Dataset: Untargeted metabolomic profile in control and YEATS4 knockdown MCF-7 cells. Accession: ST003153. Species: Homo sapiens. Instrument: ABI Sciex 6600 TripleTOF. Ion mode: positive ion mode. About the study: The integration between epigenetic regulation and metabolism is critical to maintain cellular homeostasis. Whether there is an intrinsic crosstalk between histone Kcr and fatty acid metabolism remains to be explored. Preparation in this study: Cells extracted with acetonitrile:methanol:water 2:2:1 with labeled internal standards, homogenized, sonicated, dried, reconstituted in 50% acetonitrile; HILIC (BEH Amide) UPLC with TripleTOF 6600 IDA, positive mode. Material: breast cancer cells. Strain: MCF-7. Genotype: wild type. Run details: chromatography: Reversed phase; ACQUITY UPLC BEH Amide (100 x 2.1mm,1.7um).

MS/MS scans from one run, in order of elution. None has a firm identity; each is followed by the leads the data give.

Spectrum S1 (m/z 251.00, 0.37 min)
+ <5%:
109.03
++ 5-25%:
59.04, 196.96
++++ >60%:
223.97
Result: Likely inorganic or metal-containing ion. This scan alone may not settle the call.

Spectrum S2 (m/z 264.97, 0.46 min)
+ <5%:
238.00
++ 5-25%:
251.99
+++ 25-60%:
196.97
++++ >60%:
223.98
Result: Likely inorganic or metal-containing ion.

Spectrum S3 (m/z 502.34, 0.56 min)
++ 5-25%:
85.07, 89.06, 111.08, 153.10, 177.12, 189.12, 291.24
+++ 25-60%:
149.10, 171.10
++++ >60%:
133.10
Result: Best ion formula, uncertain: C30H48NO3S+.

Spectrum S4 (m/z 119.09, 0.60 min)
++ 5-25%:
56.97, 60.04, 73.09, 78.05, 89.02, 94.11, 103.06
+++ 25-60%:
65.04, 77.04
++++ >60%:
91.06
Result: Best ion formula, uncertain: C6H15S+.

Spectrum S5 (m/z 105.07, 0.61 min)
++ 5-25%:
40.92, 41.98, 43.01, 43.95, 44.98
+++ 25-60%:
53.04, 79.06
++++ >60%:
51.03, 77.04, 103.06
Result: Best ion formula, uncertain: C5H13S+. This scan alone may not settle the call.

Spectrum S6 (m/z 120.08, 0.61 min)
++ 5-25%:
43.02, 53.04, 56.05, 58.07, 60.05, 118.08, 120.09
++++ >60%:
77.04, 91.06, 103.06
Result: Best ion formula, uncertain: C5H14NS+.

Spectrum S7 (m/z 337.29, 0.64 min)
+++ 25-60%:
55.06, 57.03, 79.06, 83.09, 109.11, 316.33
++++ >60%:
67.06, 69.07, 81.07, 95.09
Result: Best ion formula, uncertain: C20H37N2O2+.

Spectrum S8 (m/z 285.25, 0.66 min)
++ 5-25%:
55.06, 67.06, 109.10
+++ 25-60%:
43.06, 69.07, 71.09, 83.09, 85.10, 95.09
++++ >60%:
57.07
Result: Best ion formula, uncertain: C16H33N2O2+.

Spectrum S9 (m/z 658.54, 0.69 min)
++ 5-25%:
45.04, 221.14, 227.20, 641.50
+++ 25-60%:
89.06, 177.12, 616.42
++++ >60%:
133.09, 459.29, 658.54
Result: Best ion formula, uncertain: C41H72NO5+. This spectrum alone may not be enough to confirm it.

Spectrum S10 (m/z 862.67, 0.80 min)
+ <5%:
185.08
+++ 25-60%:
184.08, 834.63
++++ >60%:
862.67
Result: Best ion formula, uncertain: C51H93NO7P+. This scan alone may not settle the call.

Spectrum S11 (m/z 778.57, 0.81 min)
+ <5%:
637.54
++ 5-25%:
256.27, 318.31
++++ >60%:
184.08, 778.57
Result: Composition C43H82NNaO7P+; not identified further. Another ion of the same compound would help confirm this.

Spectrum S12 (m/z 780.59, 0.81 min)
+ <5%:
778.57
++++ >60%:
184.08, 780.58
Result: Best ion formula, uncertain: C43H84NNaO7P+. Another ion of the same compound would help confirm this.

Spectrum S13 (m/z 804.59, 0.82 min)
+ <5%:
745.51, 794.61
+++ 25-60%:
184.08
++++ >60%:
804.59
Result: Best ion formula, uncertain: C45H84NNaO7P+. Another ion of the same compound would help confirm this.

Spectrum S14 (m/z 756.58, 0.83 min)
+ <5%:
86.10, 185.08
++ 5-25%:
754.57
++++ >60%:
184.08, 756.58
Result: Composition C43H83NO7P+; not identified further. This scan alone may not settle the call.

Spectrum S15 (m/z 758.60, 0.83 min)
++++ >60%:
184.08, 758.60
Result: Best ion formula, uncertain: C43H85NO7P+. This scan alone may not settle the call.
